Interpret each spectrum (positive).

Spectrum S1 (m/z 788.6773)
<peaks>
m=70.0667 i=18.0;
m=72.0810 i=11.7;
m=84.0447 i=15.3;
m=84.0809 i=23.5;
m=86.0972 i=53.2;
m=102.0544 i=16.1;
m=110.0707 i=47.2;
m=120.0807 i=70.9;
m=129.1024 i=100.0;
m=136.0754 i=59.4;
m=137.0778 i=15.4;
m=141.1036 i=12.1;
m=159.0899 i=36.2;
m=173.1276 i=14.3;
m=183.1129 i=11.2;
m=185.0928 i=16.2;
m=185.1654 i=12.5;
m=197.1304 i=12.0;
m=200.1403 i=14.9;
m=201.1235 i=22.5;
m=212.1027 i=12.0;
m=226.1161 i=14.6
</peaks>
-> By mass alone: 110.0707 C5H8N3+, 102.0544 C4H8NO2+, 84.0809 C5H10N+, 84.0447 C4H6NO+, 72.0810 C4H10N+. Possible markers: 110.0707 (histidine immonium), 84.0809 (lysine or pipecolate immonium), 84.0447 (glutamate or glutamine fragment). Retention 304 s.

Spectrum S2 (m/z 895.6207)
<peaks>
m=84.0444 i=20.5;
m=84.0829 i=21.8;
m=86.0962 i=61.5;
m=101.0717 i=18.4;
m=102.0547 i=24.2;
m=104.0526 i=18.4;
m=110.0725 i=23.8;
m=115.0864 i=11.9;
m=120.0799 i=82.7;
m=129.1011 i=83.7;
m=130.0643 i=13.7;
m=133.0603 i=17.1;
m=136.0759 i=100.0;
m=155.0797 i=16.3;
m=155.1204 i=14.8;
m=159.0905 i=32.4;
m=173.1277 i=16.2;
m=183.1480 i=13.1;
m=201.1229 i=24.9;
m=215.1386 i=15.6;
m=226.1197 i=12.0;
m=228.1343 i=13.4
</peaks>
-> By mass alone: 130.0643 C9H8N+, 115.0864 C5H11N2O+, 102.0547 C4H8NO2+, 86.0962 C5H12N+, 84.0444 C4H6NO+. Possible markers: 86.0962 (leucine or isoleucine immonium), 84.0444 (glutamate or glutamine fragment). Retention 305 s.

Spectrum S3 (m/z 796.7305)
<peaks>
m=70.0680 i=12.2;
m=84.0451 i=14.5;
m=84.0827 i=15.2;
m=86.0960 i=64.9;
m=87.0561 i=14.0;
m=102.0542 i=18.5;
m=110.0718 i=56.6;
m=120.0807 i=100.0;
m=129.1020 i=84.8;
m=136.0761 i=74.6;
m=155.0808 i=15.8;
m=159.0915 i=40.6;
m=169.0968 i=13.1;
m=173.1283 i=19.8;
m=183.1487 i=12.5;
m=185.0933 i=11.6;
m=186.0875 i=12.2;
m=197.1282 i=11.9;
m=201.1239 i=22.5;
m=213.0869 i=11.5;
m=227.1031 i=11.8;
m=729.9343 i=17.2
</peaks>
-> By mass alone: 173.1283 C8H17N2O2+, 102.0542 C4H8NO2+, 86.0960 C5H12N+. Possible markers: 86.0960 (leucine or isoleucine immonium). Retention 306 s.

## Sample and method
Organism or sample type: Homo sapiens
Acquired on: impact
Study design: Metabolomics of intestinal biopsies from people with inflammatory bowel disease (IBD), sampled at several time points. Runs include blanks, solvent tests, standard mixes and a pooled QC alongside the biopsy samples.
Material: intestinal biopsy
Clinical group: inflammatory bowel disease
